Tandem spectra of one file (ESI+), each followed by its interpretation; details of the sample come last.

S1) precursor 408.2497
strong (>30%): 199.181 [C11H23N2O+]
medium (5-30%): 182.081 [C9H12NO3+] 200.184 227.176 [C12H23N2O2+] 295.165 [C15H23N2O4+]
weak (<5%): 120.081 129.102 136.076 [C8H10NO+] 165.055 228.179
-> [M+H]+ of C21H33N3O5; a weak lead is Ile-Leu-Tyr, CCC(C)C(N)C(=O)NC(CC(C)C)C(=O)NC(Cc1ccc(O)cc1)C(=O)O or something close to it. Estimated probability 0.52. Retention time: 162 s.

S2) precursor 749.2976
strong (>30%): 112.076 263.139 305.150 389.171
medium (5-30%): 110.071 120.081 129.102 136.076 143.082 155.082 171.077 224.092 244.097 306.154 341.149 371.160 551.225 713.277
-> Neutral losses: 2 H2O to 713.277. By mass alone: 171.077 C7H11N2O3+, 155.082 C7H11N2O2+, 143.082 C6H11N2O2+, 136.076 C8H10NO+, 112.076 C6H10NO+, 110.071 C5H8N3+. Formula: undetermined. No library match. Retention time: 163 s.

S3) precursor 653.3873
strong (>30%): 245.113 [C10H17N2O5+]
medium (5-30%): 169.134 [C9H17N2O+] 197.129 [C10H17N2O2+] 213.160 [C11H21N2O2+] 246.117 310.213 [C16H28N3O3+] 441.235 [C20H33N4O7+]
weak (<5%): 110.071 120.081 129.102 136.076 185.165 [C10H21N2O+] 229.155 245.078 296.198 311.216 381.286 409.281
-> [M+H]+ of C31H52N6O9; a weak lead is CC(C)CC(NC(=O)C(N)C(C)C)C(=O)N1CCCC1C(=O)NC(C(=O)N1CCCC1C(=O)NC(CCC(=O)O)C(=O)O)C(C)C or something close to it. Estimated probability 0.57. Retention time: 163 s.
Candidates for C31H52N6O9 [M+H]+, with the chance of each: 57% CC(C)CC(NC(=O)C(N)C(C)C)C(=O)N1CCCC1C(=O)NC(C(=O)N1CCCC1C(=O)NC(CCC(=O)O)C(=O)O)C(C)C; 43% something else

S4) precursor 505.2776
strong (>30%): 175.119 [C6H15N4O2+] 461.287 [C23H37N6O4+ (CO2 lost)]
medium (5-30%): 120.081 146.096 [C10H12N+] 147.076 [C5H11N2O3+] 158.093 [C6H12N3O2+] 183.149 [C10H19N2O+] 211.144 [C11H19N2O2+] 217.134 [C13H17N2O+] 233.165 [C14H21N2O+] 245.129 [C14H17N2O2+] 259.181 [C16H23N2O+] 261.160 [C15H21N2O2+] 287.176 [C17H23N2O2+] 391.198 [C19H27N4O5+] 400.235 [C21H30N5O3+] 444.260 [C23H34N5O4+ (CH3NO2 lost)] 462.290
-> Tentative composition C24H37N6O6+. Estimated probability 0.76. Retention time: 164 s.

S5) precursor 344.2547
strong (>30%): 183.149 [C10H19N2O+] 184.153 185.165 [C10H21N2O+] 213.160 [C11H21N2O2+]
medium (5-30%): 132.102 [C6H14NO2+] 186.168 199.144 [C10H19N2O2+] 211.144 [C11H19N2O2+] 212.148 231.171 [C11H23N2O3+] 245.186 [C12H25N2O3+ (C5H9NO lost)] 246.190
weak (<5%): 133.105 183.113 184.117 199.181 [C11H23N2O+] 214.163 247.192
-> Likely formula C17H33N3O4 ([M+H]+, ion C17H34N3O4+). A better scan would help confirm this. Estimated probability 0.90. Retention time: 165 s.

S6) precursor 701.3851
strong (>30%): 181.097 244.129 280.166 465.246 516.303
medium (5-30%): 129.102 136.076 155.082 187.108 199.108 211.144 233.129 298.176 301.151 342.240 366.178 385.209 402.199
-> By mass alone: 155.082 C7H11N2O2+, 136.076 C8H10NO+. Formula: undetermined. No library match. Retention time: 166 s.

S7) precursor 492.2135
strong (>30%): 120.081 136.076 [C8H10NO+] 229.155 [C11H21N2O3+] 283.144 [C17H19N2O2+]
medium (5-30%): 182.081 [C9H12NO3+] 230.158 235.144 [C13H19N2O2+] 284.148 311.139 [C18H19N2O3+] 329.150 [C18H21N2O4+]
weak (<5%): 137.079 165.055 183.149 227.103 236.148 238.123 263.139 [C14H19N2O3+] 279.134
-> [M+H]+ of C27H29N3O6; a weak lead is Tyr-Phe-Tyr, NC(Cc1ccc(O)cc1)C(=O)NC(Cc1ccccc1)C(=O)NC(Cc1ccc(O)cc1)C(=O)O or something close to it. Estimated probability 0.52. Retention time: 167 s.
Candidates for C27H29N3O6 [M+H]+, with the chance of each: 27% Tyr-Phe-Tyr, NC(Cc1ccc(O)cc1)C(=O)NC(Cc1ccccc1)C(=O)NC(Cc1ccc(O)cc1)C(=O)O; 9% Phe-Tyr-Tyr, NC(Cc1ccccc1)C(=O)NC(Cc1ccc(O)cc1)C(=O)NC(Cc1ccc(O)cc1)C(=O)O; 64% something else

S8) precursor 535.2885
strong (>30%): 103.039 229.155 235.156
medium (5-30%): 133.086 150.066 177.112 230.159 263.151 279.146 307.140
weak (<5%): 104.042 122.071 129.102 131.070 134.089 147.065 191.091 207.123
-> By mass alone: 133.086 C6H13O3+, 103.039 C4H7O3+. Formula: undetermined. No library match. Retention time: 167 s.

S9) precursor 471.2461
strong (>30%): 129.102 132.102 [C6H14NO2+] 229.155 [C11H21N2O3+] 231.171 [C11H23N2O3+] 241.082 [C10H13N2O5+] 302.171 [C13H24N3O5+] 312.156 [C14H22N3O5+] 314.219 427.303
medium (5-30%): 110.071 [C5H8N3+] 120.081 136.076 [C8H10NO+] 171.077 [C7H11N2O3+] 183.149 [C10H19N2O+] 185.165 [C10H21N2O+] 242.150 [C11H20N3O3+] 253.166 [C12H21N4O2+] 340.151 [C15H22N3O6+]
-> Tentative composition C21H35N4O8+. A better scan would help confirm this. Estimated probability 0.77. Retention time: 168 s.

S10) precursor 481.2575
strong (>30%): 481.257 [C25H33N6O4+ (precursor)]
medium (5-30%): 120.081 169.109 [C7H13N4O+] 215.118 [C13H15N2O+] 243.113 [C14H15N2O2+] 271.156 [C15H19N4O+] 334.188 [C16H24N5O3+] 408.193 [C23H26N3O4+ (C2H7N3 lost)] 464.230 [C25H30N5O4+ (NH3 lost)]
weak (<5%): 110.071 [C5H8N3+] 127.087 [C6H11N2O+] 129.102 136.076 [C8H10NO+] 166.086 [C9H12NO2+] 257.140 [C14H17N4O+] 261.124 [C14H17N2O3+] 317.161 [C16H21N4O3+] 465.233
-> Tentative composition C25H33N6O4+. Estimated probability 0.76. Retention time: 169 s.

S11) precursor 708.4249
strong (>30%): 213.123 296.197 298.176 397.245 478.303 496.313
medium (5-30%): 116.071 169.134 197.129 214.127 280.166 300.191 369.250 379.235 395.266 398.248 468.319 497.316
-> By mass alone: 169.134 C9H17N2O+, 116.071 C5H10NO2+. Formula: undetermined. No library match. Retention time: 171 s.

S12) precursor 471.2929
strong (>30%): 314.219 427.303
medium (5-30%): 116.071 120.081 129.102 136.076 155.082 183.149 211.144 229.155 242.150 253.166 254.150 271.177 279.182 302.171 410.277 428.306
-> Neutral losses: CO2 to 427.303. By mass alone: 155.082 C7H11N2O2+, 136.076 C8H10NO+, 116.071 C5H10NO2+. Tentative formulas, best first: C21H39N6O6+ 0.24. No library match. Retention time: 171 s.

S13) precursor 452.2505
strong (>30%): 234.124 [C12H16N3O2+] 249.171 [C13H21N4O+] 277.166 [C14H21N4O2+] 295.177 [C14H23N4O3+]
medium (5-30%): 110.071 [C5H8N3+] 136.087 [C7H10N3+] 235.128 250.175 269.161 [C12H21N4O3+] 347.208 [C18H27N4O3+] 408.261 [C20H34N5O4+ (CO2 lost)]
weak (<5%): 112.112 164.082 199.087 231.161 278.170 296.180 390.250
-> Tentative composition C21H34N5O6+. Estimated probability 0.60. Retention time: 171 s.

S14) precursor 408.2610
strong (>30%): 120.081 132.102 [C6H14NO2+] 231.113 [C13H15N2O2+] 234.124 [C12H16N3O2+] 249.124 [C13H17N2O3+] 249.171 [C13H21N4O+]
medium (5-30%): 110.071 [C5H8N3+] 129.102 136.076 [C8H10NO+] 147.113 [C6H15N2O2+] 166.086 [C9H12NO2+] 199.181 [C11H23N2O+] 215.139 [C10H19N2O3+] 259.108 277.119 [C14H17N2O4+] 277.166 [C14H21N4O2+] 279.171 [C15H23N2O3+] 295.178 [C14H23N4O3+]
-> Likely formula C20H33N5O4 ([M+H]+, ion C20H34N5O4+). A better scan would help confirm this. Estimated probability 0.80. Retention time: 172 s.

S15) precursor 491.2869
strong (>30%): 136.076 [C8H10NO+] 211.144 [C11H19N2O2+] 229.155 [C11H21N2O3+] 261.124 [C14H17N2O3+] 344.182 [C15H26N3O6+] 378.203 [C19H28N3O5+]
medium (5-30%): 120.081 183.149 [C10H19N2O+] 217.134 [C13H17N2O+] 227.103 [C10H15N2O4+] 229.119 [C10H17N2O4+] 233.129 [C13H17N2O2+] 235.145 [C13H19N2O2+] 245.129 [C14H17N2O2+] 263.139 [C14H19N2O3+] 281.150 [C14H21N2O4+] 447.272 [C24H37N3O5+•] 491.287 [C25H39N4O6+ (precursor)]
-> Likely formula C25H38N4O6 ([M+H]+, ion C25H39N4O6+). Estimated probability 0.82. Retention time: 172 s.

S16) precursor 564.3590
strong (>30%): 133.086 [C6H13O3+ (*CCOCCOCCO)]
medium (5-30%): 110.071 116.071 120.081 129.102 131.071 [C6H11O3+] 136.076 166.086 [C9H12NO2+] 177.112 [C8H17O4+ (*CCOCCOCCOCCO)] 208.097 [C11H14NO3+] 229.155 307.177 335.171
weak (<5%): 134.089 175.097 [C8H15O4+] 183.149 215.139 547.332
-> Likely dodecaethylene glycol, OCCOCCOCCOCCOCCOCCOCCOCCOCCOCCOCCOCCO (C24H50O13, [M+NH4]+). Class: Organooxygen compounds. Estimated probability 0.83. Retention time: 173 s.
Candidates for C24H50O13 [M+NH4]+, with the chance of each: 83% dodecaethylene glycol, OCCOCCOCCOCCOCCOCCOCCOCCOCCOCCOCCOCCO; 6% OCCOCCOCCOCCOCCOCCCCOCCOCCOCCOCCOCCOO; 11% something else

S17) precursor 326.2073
strong (>30%): 229.155 [C11H21N2O3+ (C5H7NO lost)] 326.208 [C16H28N3O4+ (precursor)]
medium (5-30%): 126.055 [C6H8NO2+] 183.092 183.149 [C10H19N2O+]
weak (<5%): 110.071 116.071 [C5H10NO2+] 120.081 129.102 167.118 195.113 [C10H15N2O2+] 211.144 [C11H19N2O2+] 213.124 230.159 280.166 281.113 291.098 308.160
-> [M+H]+ of C16H27N3O4; a weak lead is Pro-Pro-Ile, CCC(C)C(NC(=O)C1CCCN1C(=O)C1CCCN1)C(=O)O or something close to it. Estimated probability 0.51. Retention time: 173 s.
Candidates for C16H27N3O4 [M+H]+, with the chance of each: 20% Pro-Ile-Pro, CCC(C)C(NC(=O)C1CCCN1)C(=O)N1CCCC1C(=O)O; 11% Pro-Pro-Ile, CCC(C)C(NC(=O)C1CCCN1C(=O)C1CCCN1)C(=O)O; 8% Pro-Leu-Pro, CC(C)CC(NC(=O)C1CCCN1)C(=O)N1CCCC1C(=O)O; 5% Pro-Pro-Leu, CC(C)CC(NC(=O)C1CCCN1C(=O)C1CCCN1)C(=O)O; 56% something else

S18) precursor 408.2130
strong (>30%): 120.081 136.076 [C8H10NO+] 166.086 [C9H12NO2+] 197.129 [C10H17N2O2+] 215.139 [C10H19N2O3+] 249.160 [C14H21N2O2+]
medium (5-30%): 102.055 [C4H8NO2+] 132.102 [C6H14NO2+] 216.143 225.124 [C11H17N2O3+] 231.113 [C13H15N2O2+] 243.134 [C11H19N2O4+] 249.124 [C13H17N2O3+] 277.118 [C14H17N2O4+] 277.154 [C15H21N2O3+] 279.171 [C15H23N2O3+] 295.165 [C15H23N2O4+]
weak (<5%): 167.090
-> [M+H]+ of C20H29N3O6; a weak lead is Glu-Leu-Phe, CC(C)CC(NC(=O)C(N)CCC(=O)O)C(=O)NC(Cc1ccccc1)C(=O)O or something close to it. Estimated probability 0.52. Retention time: 175 s.
Candidates for C20H29N3O6 [M+H]+, with the chance of each: 27% Glu-Leu-Phe, CC(C)CC(NC(=O)C(N)CCC(=O)O)C(=O)NC(Cc1ccccc1)C(=O)O; 73% something else

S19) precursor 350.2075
strong (>30%): 120.081 191.118 [C11H15N2O+]
medium (5-30%): 192.121 219.113 [C12H15N2O2+] 279.170 [C15H23N2O3+ (C3H5NO lost)]
weak (<5%): 121.084 132.102 [C6H14NO2+]
-> [M+H]+ of C18H27N3O4; a weak lead is Ala-Phe-Leu, CC(C)CC(NC(=O)C(Cc1ccccc1)NC(=O)C(C)N)C(=O)O or something close to it. Estimated probability 0.51. Retention time: 175 s.
Candidates for C18H27N3O4 [M+H]+, with the chance of each: 11% Ala-Phe-Leu, CC(C)CC(NC(=O)C(Cc1ccccc1)NC(=O)C(C)N)C(=O)O; 6% Ala-Phe-Ile, CCC(C)C(NC(=O)C(Cc1ccccc1)NC(=O)C(C)N)C(=O)O; 83% something else

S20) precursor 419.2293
strong (>30%): 183.149 [C10H19N2O+] 211.144 [C11H19N2O2+]
medium (5-30%): 110.071 [C5H8N3+] 116.071 [C5H10NO2+] 120.081 129.102 136.076 [C8H10NO+] 184.153 187.144 [C9H19N2O2+] 188.071 [C11H10NO2+] 192.066 [C10H10NO3+] 205.098 [C11H13N2O2+] 209.092 [C10H13N2O3+] 215.139 [C10H19N2O3+] 304.166 [C16H22N3O3+] 306.145 [C15H20N3O4+] 322.176 [C16H24N3O4+ (C5H7NO lost)] 419.230 [C21H31N4O5+ (precursor)]
-> Likely formula C21H30N4O5 ([M+H]+, ion C21H31N4O5+). Estimated probability 0.79. Retention time: 176 s.
Candidates for C21H30N4O5 [M+H]+, with the chance of each: 11% CCC(C)C(NC(=O)C1CCCN1)C(=O)NC(CC(=O)c1ccccc1N)C(=O)O (in silico); 7% CC(C)CC(N)C(=O)N1CCCC1C(=O)NC(CC(=O)c1ccccc1N)C(=O)O (in silico); 82% something else

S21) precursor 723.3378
strong (>30%): 120.081 166.086 [C9H12NO2+] 181.097 [C9H13N2O2+] 183.149 [C10H19N2O+] 243.134 [C11H19N2O4+] 245.096 276.171 [C15H22N3O2+] 294.181 [C15H24N3O3+] 340.170 350.171 [C17H24N3O5+] 358.180 423.224 487.222 [C21H35N4O7S+] 494.261 659.340 [C32H47N6O9+ (CH4OS lost)]
medium (5-30%): 129.102 340.185 [C20H26N3S+] 558.260
-> Likely formula C33H50N6O10S ([M+H]+, ion C33H51N6O10S+). Estimated probability 0.76. Retention time: 176 s.

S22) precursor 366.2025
strong (>30%): 173.129 [C8H17N2O2+]
medium (5-30%): 120.081 166.086 [C9H12NO2+] 201.123 [C9H17N2O3+]
weak (<5%): 128.107 129.102 136.076 174.132 207.113 240.134 279.171
-> [M+H]+ of C18H27N3O5; a weak lead is Thr-Val-Phe, CC(C)C(NC(=O)C(N)C(C)O)C(=O)NC(Cc1ccccc1)C(=O)O or something close to it. Estimated probability 0.53. Retention time: 177 s.
Candidates for C18H27N3O5 [M+H]+, with the chance of each: 48% Thr-Val-Phe, CC(C)C(NC(=O)C(N)C(C)O)C(=O)NC(Cc1ccccc1)C(=O)O; 52% something else

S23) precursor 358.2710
strong (>30%): 199.181 [C11H23N2O+]
medium (5-30%): 199.087 199.144 [C10H19N2O2+] 200.184 227.176 [C12H23N2O2+] 245.186 [C12H25N2O3+] 312.171
weak (<5%): 116.071 120.081 129.102 132.102 181.134 [C10H17N2O+] 191.154 200.091 209.128 211.144 212.148 228.180
-> Likely formula C18H35N3O4 ([M+H]+, ion C18H36N3O4+). Estimated probability 0.97. Retention time: 178 s.
Candidates for C18H35N3O4 [M+H]+, with the chance of each: 17% Leu-leu-leu, CC(C)CC(N)C(=O)NC(CC(C)C)C(=O)NC(CC(C)C)C(=O)O; 3% Ile-Ile-Ile, CCC(C)C(N)C(=O)NC(C(=O)NC(C(=O)O)C(C)CC)C(C)CC; 80% something else

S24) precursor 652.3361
strong (>30%): 211.144 [C11H19N2O2+] 279.134 [C14H19N2O4+]
medium (5-30%): 136.076 [C8H10NO+] 183.149 [C10H19N2O+] 233.129 [C13H17N2O2+] 261.123 [C14H17N2O3+] 280.138 374.208 [C20H28N3O4+] 442.197 [C23H28N3O6+] 652.334 [C34H46N5O8+ (precursor)]
weak (<5%): 120.081 129.102 213.124 229.155 356.197 407.229 443.202 539.250
-> [M+H]+ of C34H45N5O8; a weak lead is CC(C)CC(N)C(=O)N1CCCC1C(=O)NC(Cc1ccc(O)cc1)C(=O)N1CCCC1C(=O)NC(Cc1ccc(O)cc1)C(=O)O or something close to it. Estimated probability 0.51. Retention time: 179 s.
Candidates for C34H45N5O8 [M+H]+, with the chance of each: 24% CC(C)CC(N)C(=O)N1CCCC1C(=O)NC(Cc1ccc(O)cc1)C(=O)N1CCCC1C(=O)NC(Cc1ccc(O)cc1)C(=O)O; 4% CCC(C)C(N)C(=O)N1CCCC1C(=O)NC(Cc1ccc(O)cc1)C(=O)N1CCCC1C(=O)NC(Cc1ccc(O)cc1)C(=O)O (in silico); 72% something else

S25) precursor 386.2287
strong (>30%): 199.144 [C10H19N2O2+] 227.139 [C11H19N2O3+] 255.134 [C12H19N2O4+] 273.145 [C12H21N2O5+] 289.158
medium (5-30%): 110.071 [C5H8N3+] 112.112 [C7H14N+] 116.071 [C5H10NO2+] 120.081 129.102 130.069 132.102 [C6H14NO2+] 171.077 [C7H11N2O3+] 209.129 [C11H17N2O2+] 227.122 255.170 [C13H23N2O3+] 273.127 317.062
-> Likely formula C18H31N3O6 ([M+H]+, ion C18H32N3O6+). Estimated probability 0.73. Retention time: 183 s.

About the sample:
Sample origin: Mycolicibacterium sp. BK598
Acquired on: Q Exactive
Study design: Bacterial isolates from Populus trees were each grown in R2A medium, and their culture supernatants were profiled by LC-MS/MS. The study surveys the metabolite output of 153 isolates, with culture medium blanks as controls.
Strain: Mycolicibacterium sp. BK598
Material: culture supernatant
Method: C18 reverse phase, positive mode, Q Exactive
Extract: methanol-water (1:1)
Medium: R2A
Dataset: Populus trees 153 microbial isolates
Keywords: Populus tree, Plant-microbiome
